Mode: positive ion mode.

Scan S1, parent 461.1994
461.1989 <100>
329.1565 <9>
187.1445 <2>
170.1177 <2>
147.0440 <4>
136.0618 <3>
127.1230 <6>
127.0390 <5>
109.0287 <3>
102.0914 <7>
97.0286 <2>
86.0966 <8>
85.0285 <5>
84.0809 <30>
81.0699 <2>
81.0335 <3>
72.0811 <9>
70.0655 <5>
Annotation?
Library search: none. Formula candidates: C17H29N6O9+ (score 0.13, explains 97%). Precursor loses C5H8O4 to 329.1565. Fragments with one fitting formula: 170.1177 C9H16NO2+, 136.0618 C5H6N5+, 127.1230 C7H15N2+, 127.0390 C6H7O3+, 109.0287 C6H5O2+, 102.0914 C5H12NO+, 97.0286 C5H5O2+, 86.0966 C5H12N+, 85.0285 C4H5O2+, 84.0809 C5H10N+, 81.0699 C6H9+, 81.0335 C5H5O+, 72.0811 C4H10N+, 70.0655 C4H8N+. Possible markers: 86.0966 (leucine or isoleucine immonium), 84.0809 (lysine or pipecolate immonium), 70.0655 (proline immonium). It comes off at 492 s.

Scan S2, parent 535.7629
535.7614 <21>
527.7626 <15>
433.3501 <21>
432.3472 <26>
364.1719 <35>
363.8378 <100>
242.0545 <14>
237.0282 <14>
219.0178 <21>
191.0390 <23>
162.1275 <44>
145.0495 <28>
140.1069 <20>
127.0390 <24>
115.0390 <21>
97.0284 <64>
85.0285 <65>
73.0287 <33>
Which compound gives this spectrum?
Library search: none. No confident formula. Fragments with one fitting formula: 162.1275 C11H16N+, 140.1069 C8H14NO+, 127.0390 C6H7O3+, 115.0390 C5H7O3+, 97.0284 C5H5O2+, 85.0285 C4H5O2+, 73.0287 C3H5O2+. It comes off at 500 s.

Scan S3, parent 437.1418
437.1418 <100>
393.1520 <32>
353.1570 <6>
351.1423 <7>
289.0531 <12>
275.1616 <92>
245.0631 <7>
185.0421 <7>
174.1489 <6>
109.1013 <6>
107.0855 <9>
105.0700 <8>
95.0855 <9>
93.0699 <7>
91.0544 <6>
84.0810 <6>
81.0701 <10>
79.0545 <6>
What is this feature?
Best ion formula, uncertain: C19H26NaO10+. (p = 0.80). It comes off at 571 s.
Assigned peaks: 79.0545 = C6H7+; 81.0701 = C6H9+; 91.0544 = C7H7+; 93.0699 = C7H9+; 95.0855 = C7H11+; 105.0700 = C8H9+; 107.0855 = C8H11+; 109.1013 = C8H13+; 185.0421 = C6H10NaO5+; 245.0631 = C8H14NaO7+; 275.1616 = C15H24NaO3+; 289.0531 = C9H14NaO9+; 351.1423 = C16H24NaO7+ loss of C3H2O3; 353.1570 = C16H26NaO7+ loss of C3O3; 393.1520 = C18H26NaO8+ loss of CO2; 437.1418 = C19H26NaO10+ precursor

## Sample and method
Species: Solanum lycopersicum
Instrument: Q Exactive
Study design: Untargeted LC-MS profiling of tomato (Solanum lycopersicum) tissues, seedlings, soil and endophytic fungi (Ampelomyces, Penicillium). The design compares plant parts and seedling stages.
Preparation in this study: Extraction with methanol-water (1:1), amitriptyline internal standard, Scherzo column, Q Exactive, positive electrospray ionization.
Time: 1 days post planting
Material: Seedling
Extract: methanol-water (1:1)
Method: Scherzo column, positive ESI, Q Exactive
Study: Tomato Endophyte Positive Mode
Keywords: Tomato, Endophyte
